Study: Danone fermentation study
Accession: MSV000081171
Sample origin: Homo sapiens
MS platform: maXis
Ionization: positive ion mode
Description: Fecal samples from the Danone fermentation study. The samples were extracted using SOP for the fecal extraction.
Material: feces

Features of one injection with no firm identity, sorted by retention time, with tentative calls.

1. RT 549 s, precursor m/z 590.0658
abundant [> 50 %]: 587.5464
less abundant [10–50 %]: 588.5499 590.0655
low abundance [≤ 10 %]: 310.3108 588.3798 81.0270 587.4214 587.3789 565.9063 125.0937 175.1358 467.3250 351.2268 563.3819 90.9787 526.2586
Reads as inorganic or metal-containing ion. A better scan would help confirm this. Estimated probability 0.78.

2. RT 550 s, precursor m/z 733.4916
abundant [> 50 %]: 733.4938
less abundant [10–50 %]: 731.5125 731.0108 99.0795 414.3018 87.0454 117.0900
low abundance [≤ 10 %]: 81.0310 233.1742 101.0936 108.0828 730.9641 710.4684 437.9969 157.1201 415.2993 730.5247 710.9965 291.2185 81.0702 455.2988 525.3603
By mass alone: 117.0900 C6H13O2+, 99.0795 C6H11O+. No confident formula. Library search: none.

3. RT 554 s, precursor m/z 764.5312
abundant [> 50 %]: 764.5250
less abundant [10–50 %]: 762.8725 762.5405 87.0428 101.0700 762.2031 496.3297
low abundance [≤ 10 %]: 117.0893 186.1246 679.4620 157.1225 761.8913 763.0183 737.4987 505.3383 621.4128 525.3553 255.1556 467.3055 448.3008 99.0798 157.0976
By mass alone: 101.0700 C4H9N2O+, 99.0798 C6H11O+. No confident formula. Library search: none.

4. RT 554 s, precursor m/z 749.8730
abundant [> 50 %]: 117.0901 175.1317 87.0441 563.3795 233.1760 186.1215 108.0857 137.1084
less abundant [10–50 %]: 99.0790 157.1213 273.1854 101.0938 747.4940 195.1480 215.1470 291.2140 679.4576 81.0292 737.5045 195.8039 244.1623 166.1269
By mass alone: 157.1213 C9H17O2+, 117.0901 C6H13O2+, 87.0441 C4H7O2+. No confident formula. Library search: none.

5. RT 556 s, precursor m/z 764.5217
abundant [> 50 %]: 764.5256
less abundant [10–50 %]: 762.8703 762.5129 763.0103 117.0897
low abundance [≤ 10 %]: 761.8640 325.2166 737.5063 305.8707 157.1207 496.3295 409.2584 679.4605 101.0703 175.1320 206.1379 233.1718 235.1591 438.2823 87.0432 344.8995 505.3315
Precursor loses HCN to 737.5063. By mass alone: 101.0703 C4H9N2O+, 87.0432 C4H7O2+. No confident formula. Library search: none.

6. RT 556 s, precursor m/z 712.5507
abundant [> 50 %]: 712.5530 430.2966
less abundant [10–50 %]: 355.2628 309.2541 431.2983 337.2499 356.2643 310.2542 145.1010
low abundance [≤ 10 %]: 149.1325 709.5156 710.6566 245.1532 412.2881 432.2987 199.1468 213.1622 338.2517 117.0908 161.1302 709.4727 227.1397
By mass alone: 145.1010 C11H13+, 117.0908 C6H13O2+. No confident formula. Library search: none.

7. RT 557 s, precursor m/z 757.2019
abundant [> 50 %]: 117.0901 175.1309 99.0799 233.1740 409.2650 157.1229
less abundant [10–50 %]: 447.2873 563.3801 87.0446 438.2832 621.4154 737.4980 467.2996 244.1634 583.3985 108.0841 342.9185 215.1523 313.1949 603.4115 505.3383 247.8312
By mass alone: 117.0901 C6H13O2+, 99.0799 C6H11O+. No confident formula. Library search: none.

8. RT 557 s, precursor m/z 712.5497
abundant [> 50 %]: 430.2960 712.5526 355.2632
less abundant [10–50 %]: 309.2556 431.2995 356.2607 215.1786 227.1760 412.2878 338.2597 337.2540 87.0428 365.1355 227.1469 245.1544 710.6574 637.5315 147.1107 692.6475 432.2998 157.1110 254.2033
No confident formula. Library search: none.

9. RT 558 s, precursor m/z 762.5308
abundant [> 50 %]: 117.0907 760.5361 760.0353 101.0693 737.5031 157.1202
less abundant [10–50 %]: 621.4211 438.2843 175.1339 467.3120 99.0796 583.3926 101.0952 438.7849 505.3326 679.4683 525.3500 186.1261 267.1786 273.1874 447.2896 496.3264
By mass alone: 117.0907 C6H13O2+, 101.0952 C6H13O+, 99.0796 C6H11O+. No confident formula. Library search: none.

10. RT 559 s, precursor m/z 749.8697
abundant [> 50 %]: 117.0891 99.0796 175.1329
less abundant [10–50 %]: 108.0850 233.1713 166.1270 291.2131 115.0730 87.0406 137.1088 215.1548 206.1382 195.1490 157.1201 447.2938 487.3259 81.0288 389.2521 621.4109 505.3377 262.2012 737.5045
By mass alone: 99.0796 C6H11O+. No confident formula. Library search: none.

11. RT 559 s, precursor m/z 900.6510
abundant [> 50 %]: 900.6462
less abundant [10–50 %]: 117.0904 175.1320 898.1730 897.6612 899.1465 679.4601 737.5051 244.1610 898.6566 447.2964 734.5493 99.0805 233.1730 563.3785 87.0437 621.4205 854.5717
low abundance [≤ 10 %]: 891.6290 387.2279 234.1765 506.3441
By mass alone: 117.0904 C6H13O2+, 99.0805 C6H11O+, 87.0437 C4H7O2+. No confident formula. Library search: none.

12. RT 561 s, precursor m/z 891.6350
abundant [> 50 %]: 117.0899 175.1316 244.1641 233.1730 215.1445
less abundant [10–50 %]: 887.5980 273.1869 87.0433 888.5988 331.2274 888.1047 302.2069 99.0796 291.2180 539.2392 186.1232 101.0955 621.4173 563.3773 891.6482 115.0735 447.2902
By mass alone: 101.0955 C6H13O+, 99.0796 C6H11O+, 87.0433 C4H7O2+. No confident formula. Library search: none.

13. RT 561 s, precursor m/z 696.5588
abundant [> 50 %]: 414.2986 [C26H40NO3+]
less abundant [10–50 %]: 415.3007
low abundance [≤ 10 %]: 321.2546 215.1810 339.2722 133.0995 217.1952 229.1936 87.0426 211.1505 172.0985 340.2730 243.1718 201.1604 216.1876 232.1286 318.7332 145.0980 388.2947 199.1443 250.1355 278.2257
Tentative composition C44H74NO5+. A better scan would help confirm this. Estimated probability 0.86.

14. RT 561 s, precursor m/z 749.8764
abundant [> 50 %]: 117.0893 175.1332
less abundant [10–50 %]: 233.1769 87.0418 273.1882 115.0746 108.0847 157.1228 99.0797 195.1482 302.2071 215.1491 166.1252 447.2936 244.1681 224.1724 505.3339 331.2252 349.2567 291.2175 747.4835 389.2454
By mass alone: 115.0746 C6H11O2+, 99.0797 C6H11O+. No confident formula. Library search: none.

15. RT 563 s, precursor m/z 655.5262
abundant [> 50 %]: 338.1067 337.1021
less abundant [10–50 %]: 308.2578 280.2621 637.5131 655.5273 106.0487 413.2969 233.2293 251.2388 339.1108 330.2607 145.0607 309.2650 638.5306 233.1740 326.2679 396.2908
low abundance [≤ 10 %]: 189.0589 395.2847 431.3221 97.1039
Tentative composition C37H71N2O7+.
